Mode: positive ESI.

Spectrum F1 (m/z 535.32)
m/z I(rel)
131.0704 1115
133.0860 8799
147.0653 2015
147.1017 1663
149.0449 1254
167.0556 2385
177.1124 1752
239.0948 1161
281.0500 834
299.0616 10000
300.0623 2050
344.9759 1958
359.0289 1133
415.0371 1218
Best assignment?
Likely siloxane background ion. Retention time: 3.7 min.

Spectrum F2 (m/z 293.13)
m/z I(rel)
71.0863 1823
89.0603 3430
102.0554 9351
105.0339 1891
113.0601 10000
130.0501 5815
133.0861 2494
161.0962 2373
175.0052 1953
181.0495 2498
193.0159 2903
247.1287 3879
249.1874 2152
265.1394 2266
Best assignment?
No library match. Formula: undetermined. Small ions: 113.0601 C6H9O2+, 102.0554 C4H8NO2+, 89.0603 C4H9O2+, 71.0863 C5H11+. Often a marker: 89.0603 (polyethylene glycol unit); isomers are possible. Retention time: 3.7 min.

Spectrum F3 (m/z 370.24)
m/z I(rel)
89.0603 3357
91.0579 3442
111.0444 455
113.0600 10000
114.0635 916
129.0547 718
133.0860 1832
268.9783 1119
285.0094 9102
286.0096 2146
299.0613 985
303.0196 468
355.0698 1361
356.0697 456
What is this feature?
Likely siloxane background ion. Retention time: 3.8 min.

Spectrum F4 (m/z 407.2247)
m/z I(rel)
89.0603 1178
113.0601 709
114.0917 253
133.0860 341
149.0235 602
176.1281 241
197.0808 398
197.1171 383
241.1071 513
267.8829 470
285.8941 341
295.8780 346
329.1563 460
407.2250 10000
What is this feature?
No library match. Formula: undetermined. Small ions: 114.0917 C6H12NO+, 113.0601 C6H9O2+, 89.0603 C4H9O2+. Often a marker: 89.0603 (polyethylene glycol unit); isomers are possible. Retention time: 3.8 min.

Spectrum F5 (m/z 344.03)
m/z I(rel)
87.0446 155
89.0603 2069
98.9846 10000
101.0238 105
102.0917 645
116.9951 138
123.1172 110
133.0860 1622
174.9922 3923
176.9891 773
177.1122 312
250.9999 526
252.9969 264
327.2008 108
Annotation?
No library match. Formula: undetermined. Small ions: 102.0917 C5H12NO+, 89.0603 C4H9O2+. Often a marker: 89.0603 (polyethylene glycol unit); isomers are possible. Retention time: 3.8 min.

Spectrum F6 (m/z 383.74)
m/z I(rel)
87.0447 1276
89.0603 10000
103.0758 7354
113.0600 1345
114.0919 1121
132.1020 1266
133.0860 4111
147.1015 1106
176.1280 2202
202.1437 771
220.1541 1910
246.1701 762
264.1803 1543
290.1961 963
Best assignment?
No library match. Formula: undetermined. Small ions: 114.0919 C6H12NO+, 113.0600 C6H9O2+, 103.0758 C5H11O2+, 89.0603 C4H9O2+, 87.0447 C4H7O2+. Often a marker: 89.0603 (polyethylene glycol unit); isomers are possible. Retention time: 3.8 min.

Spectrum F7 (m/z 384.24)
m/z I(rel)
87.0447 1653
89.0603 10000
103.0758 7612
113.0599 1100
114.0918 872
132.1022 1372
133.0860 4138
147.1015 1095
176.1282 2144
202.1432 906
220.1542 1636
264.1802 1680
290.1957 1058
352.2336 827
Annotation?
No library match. Formula: undetermined. Small ions: 132.1022 C6H14NO2+, 114.0918 C6H12NO+, 113.0599 C6H9O2+, 103.0758 C5H11O2+, 89.0603 C4H9O2+, 87.0447 C4H7O2+. Often a marker: 89.0603 (polyethylene glycol unit); isomers are possible. Retention time: 3.8 min.

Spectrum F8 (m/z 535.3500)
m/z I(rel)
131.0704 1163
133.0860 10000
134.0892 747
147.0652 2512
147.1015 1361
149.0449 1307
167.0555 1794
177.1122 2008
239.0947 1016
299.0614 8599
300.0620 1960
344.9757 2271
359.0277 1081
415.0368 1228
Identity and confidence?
Likely siloxane background ion. Retention time: 3.8 min.

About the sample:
Species: Theonella swinhoei
MS platform: Q Exactive
Preparation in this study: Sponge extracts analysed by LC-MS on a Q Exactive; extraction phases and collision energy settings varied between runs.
Project: Theonella swinhoei (white chemotype)
MassIVE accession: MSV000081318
